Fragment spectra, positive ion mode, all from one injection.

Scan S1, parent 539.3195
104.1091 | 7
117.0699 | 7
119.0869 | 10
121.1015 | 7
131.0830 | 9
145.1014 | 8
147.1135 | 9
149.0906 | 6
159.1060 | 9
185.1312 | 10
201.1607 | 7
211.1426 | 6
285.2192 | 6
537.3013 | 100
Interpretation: Fragments: 145.1014 C11H13+, 117.0699 C9H9+. Tentative composition C27H48NaO9+. Elutes at 355 s.

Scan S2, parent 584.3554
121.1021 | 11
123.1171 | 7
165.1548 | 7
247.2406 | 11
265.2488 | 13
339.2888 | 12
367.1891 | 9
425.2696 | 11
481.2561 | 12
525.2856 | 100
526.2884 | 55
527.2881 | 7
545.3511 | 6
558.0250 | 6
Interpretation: Tentative composition C32H51NNaO7+. This ion alone may not settle the call. Elutes at 361 s.

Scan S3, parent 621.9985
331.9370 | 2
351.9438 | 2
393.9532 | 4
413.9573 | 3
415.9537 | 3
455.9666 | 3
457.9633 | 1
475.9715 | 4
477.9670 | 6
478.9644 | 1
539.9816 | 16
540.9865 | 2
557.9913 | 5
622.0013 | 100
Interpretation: Reads as inorganic or metal-containing ion. Elutes at 842 s.

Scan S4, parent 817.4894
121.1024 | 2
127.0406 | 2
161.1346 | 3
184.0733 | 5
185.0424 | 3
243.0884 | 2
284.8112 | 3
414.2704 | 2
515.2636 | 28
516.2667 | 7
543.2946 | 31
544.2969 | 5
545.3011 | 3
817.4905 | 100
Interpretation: No annotation. Elutes at 504 s.

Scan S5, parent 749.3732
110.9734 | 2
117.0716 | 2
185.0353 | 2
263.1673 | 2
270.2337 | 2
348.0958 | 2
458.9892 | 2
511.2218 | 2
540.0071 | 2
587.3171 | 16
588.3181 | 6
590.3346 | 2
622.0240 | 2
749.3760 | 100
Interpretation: Tentative composition C37H58NaO14+. Elutes at 345 s.

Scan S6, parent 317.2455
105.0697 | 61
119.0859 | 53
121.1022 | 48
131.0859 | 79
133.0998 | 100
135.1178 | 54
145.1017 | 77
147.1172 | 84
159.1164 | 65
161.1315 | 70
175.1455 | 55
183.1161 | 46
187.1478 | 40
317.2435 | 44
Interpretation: Fragment formulas: 147.1172 C11H15+, 131.0859 C10H11+. Tentative composition C21H33O2+. Elutes at 468 s.

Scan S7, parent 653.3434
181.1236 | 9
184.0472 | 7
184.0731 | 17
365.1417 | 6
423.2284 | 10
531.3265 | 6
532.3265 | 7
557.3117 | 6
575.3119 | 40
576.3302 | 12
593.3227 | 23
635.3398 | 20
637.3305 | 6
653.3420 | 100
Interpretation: Precursor loses C2H4O2 to 593.3227. Elutes at 425 s.

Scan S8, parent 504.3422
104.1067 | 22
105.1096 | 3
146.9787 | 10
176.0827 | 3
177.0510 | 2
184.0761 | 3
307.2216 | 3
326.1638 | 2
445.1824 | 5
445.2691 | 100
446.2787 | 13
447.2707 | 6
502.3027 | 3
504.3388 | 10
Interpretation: A weak lead: LPC O-16:0, C24H52NO6P, [M+Na]+. Elutes at 369 s.

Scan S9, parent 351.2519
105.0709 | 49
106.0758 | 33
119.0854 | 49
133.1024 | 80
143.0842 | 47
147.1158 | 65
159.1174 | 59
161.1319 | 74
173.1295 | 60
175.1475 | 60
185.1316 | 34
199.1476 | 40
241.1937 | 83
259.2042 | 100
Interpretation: Tentative composition C21H35O4+. The call may need more than this one scan. Elutes at 338 s.

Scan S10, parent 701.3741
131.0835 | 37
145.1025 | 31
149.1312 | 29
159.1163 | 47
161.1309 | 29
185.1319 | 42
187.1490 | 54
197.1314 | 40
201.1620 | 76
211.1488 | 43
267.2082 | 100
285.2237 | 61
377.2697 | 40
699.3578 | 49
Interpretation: Tentative composition C35H57O14+. This ion alone may not settle the call. Elutes at 332 s.

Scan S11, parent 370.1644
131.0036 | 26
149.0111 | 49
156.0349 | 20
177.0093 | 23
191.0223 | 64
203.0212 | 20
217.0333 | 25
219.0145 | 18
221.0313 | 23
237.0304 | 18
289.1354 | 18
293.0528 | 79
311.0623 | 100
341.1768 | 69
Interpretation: Unknown. Elutes at 330 s.

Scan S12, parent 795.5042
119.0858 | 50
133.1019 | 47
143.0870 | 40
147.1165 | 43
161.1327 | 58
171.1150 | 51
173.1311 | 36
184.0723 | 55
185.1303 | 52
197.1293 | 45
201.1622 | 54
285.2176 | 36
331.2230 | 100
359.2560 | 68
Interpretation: Small ions: 161.1327 C12H17+, 147.1165 C11H15+, 119.0858 C9H11+. Elutes at 474 s.

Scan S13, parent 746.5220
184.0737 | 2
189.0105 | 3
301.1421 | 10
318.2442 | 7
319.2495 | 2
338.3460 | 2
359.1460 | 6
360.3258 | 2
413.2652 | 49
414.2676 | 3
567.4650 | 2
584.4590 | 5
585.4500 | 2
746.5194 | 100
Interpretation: A weak lead: HexCer 35:4;O3, C41H73NO9, [M+Na]+. A better scan would help confirm this. Elutes at 504 s.

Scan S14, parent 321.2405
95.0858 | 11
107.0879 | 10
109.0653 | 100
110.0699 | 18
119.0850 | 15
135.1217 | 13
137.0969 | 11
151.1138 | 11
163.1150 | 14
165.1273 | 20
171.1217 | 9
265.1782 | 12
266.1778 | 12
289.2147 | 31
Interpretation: Precursor loses CH4O to 289.2147, C4H8 to 265.1782. Small ions: 165.1273 C11H17O+, 119.0850 C9H11+, 109.0653 C7H9O+, 95.0858 C7H11+. Elutes at 460 s.

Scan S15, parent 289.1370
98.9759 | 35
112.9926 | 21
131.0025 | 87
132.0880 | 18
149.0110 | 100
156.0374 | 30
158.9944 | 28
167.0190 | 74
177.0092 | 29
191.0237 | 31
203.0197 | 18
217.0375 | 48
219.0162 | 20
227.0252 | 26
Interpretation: No confident match or formula. Elutes at 353 s.

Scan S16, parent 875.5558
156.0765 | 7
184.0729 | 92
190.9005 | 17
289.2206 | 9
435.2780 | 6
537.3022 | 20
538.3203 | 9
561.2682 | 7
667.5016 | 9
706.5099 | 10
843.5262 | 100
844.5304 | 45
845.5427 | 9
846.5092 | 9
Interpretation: Assigned ions: 845.5427 C47H78N2O9P+, 843.5262 C47H76N2O9P+, 184.0729 C5H15NO4P+. Tentative composition C48H80N2O10P+. Likely class: Glycerophospholipids. Elutes at 541 s.

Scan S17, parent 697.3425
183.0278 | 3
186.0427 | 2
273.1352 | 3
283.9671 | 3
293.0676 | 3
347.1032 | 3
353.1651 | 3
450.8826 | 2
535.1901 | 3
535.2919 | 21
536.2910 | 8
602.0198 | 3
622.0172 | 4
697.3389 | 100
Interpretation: Tentative composition C33H54NaO14+. A better scan would help confirm this. Elutes at 317 s.

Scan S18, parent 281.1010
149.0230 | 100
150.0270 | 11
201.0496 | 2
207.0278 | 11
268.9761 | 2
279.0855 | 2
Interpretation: Tentative composition C14H17O6+. This ion alone may not settle the call. Elutes at 283 s.

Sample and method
Source given for the study: Coral
Mass spectrometer: Q Exactive
Dataset: Coral Organelles
Tags: Coral, non-targted metabolomics
